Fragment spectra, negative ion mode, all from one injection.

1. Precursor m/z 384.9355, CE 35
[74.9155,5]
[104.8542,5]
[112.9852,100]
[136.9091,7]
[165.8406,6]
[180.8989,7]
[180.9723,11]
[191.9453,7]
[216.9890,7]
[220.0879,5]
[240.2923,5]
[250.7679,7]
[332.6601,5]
Likely salt cluster ion: C6O6F9Na2-. Retention time: 479 s.

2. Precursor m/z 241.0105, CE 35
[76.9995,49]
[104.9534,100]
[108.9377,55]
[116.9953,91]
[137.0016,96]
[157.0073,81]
Ion formula C6H4F7O2-; adduct and structure open. Retention time: 479 s.
Annotated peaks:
  m/z 157.0073 C5H2F5- loss of CH2F2O2
  m/z 137.0016 C5HF4-
  m/z 116.9953 C5F3-

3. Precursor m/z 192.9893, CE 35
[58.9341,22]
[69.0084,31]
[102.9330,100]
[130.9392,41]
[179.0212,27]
Likely inorganic or metal-containing ion. Retention time: 479 s.

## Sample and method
Organism or sample type: Vibrio cholerae
Instrument: Thermo Fusion Orbitrap
Method: rp neg
Material: bacterial cells
Strain: N16961 background
Sample: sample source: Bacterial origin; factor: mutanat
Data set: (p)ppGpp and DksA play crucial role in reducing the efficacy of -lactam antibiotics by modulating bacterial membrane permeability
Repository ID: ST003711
